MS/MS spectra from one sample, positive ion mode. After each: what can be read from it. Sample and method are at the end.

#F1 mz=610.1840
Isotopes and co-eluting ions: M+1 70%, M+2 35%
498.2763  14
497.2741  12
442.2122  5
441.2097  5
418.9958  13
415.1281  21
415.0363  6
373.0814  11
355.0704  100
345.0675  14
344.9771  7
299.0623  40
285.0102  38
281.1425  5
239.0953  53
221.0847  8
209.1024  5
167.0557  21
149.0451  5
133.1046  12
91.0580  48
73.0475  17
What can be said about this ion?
Reads as siloxane background ion. RT = 10.6 min Collision energy 27.5.

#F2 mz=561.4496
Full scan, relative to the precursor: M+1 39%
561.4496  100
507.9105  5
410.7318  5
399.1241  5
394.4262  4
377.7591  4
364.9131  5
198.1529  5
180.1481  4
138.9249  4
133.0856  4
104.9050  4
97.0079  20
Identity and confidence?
The ion is C33H62NaO5+. This ion alone may not settle the call. RT = 10.6 min Collision energy 27.5.

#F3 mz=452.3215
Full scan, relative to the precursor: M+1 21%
317.1967  30
273.1708  5
261.1339  7
255.1596  17
239.1497  26 C10H23O6+
217.1075  26 C10H17O5+
177.1122  6 C8H17O4+
173.0815  13 C8H13O4+
163.1331  89 C8H19O3+ (piece *OCCOCCOCCCC)
157.0863  18 C8H13O3+
155.0705  59 C8H11O3+
151.0967  9 C6H15O4+
149.1176  13 C7H17O3+
145.1226  70 C8H17O2+ (piece *CCOCCOCCCC)
133.0863  56 C6H13O3+
111.0445  9 C6H7O2+
107.0709  12 C4H11O3+
101.0966  6 C6H13O+ (piece *CCOCCCC)
97.0075  12
89.0604  100 C4H9O2+
73.0653  5 C4H9O+ (piece *OCCCC)
57.0707  8 C4H9+ (piece *CCCC)
Which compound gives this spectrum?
[M+NH4]+ of C22H42O8, probably Bis[2-(2-butoxyethoxy)ethyl] hexandioate, CCCCOCCOCCOC(=O)CCCCC(=O)OCCOCCOCCCC. RT = 10.6 min Collision energy 27.5.
Possible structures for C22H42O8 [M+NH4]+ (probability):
  Bis[2-(2-butoxyethoxy)ethyl] hexandioate, CCCCOCCOCCOC(=O)CCCCC(=O)OCCOCCOCCCC: 0.72
  not listed: 0.28

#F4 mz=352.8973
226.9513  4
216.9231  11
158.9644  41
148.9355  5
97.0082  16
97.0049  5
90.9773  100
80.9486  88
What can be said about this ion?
Reads as inorganic or metal-containing ion. RT = 10.6 min Collision energy 27.5.

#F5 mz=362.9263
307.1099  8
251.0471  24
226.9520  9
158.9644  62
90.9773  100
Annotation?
Probably not a sample metabolite as such: salt cluster ion, C5H5O10Na6+. RT = 10.7 min Collision energy 27.5.

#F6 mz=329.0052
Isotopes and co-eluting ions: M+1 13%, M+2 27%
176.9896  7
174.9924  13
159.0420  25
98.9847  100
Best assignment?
Tentative composition C9H19Cl3O4P+. What was isolated is the M+2 isotope of that ion. RT = 10.7 min Collision energy 27.5.

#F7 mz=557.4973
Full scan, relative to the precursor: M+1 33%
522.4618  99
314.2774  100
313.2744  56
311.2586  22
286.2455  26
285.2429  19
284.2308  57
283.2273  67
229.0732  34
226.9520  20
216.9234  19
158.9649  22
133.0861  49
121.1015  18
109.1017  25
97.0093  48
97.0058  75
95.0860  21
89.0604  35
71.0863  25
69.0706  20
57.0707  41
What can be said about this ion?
The ion is C33H66NO5+. What was isolated is the M+1 isotope of that ion. RT = 10.7 min Collision energy 27.5.

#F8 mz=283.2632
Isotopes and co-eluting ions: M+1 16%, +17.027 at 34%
283.2636  100 C18H35O2+ precursor
247.2429  17 C18H31+ (2 H2O lost)
171.0242  23
164.9207  36
147.9986  24
135.1172  27 C10H15+ (C8H20O2 lost)
133.0861  20
123.1173  27 C9H15+ (C9H20O2 lost)
121.1017  32 C9H13+ (C9H22O2 lost)
114.9618  22
109.1016  60 C8H13+ (C10H22O2 lost)
107.0862  20 C8H11+ (C10H24O2 lost)
97.1018  26 C7H13+ (C11H22O2 lost)
97.0080  20
95.0861  71 C7H11+ (C11H24O2 lost)
89.0603  40
85.1017  17 C6H13+ (C12H22O2 lost)
83.0862  30 C6H11+
81.0706  45 C6H9+
69.0707  30 C5H9+
67.0551  16 C5H7+
57.0708  30 C4H9+
Identity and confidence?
C18H35O2+; most likely C18H34O2 as [M+H]+. No structure assigned. RT = 10.7 min Collision energy 27.5.

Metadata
Species: Homo sapiens
Acquired on: Thermo Q Exactive Orbitrap
Preparation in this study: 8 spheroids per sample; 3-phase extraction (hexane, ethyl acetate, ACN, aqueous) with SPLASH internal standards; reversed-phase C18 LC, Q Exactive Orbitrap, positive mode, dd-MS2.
Sample metadata: treatment: adipogenic differentiation cocktail; material: Adipocyte spheroids; extract: hexane phase; strain: TERT-hWA; method: hexane phase; reversed phase C18; positive mode; time: day 12
Title: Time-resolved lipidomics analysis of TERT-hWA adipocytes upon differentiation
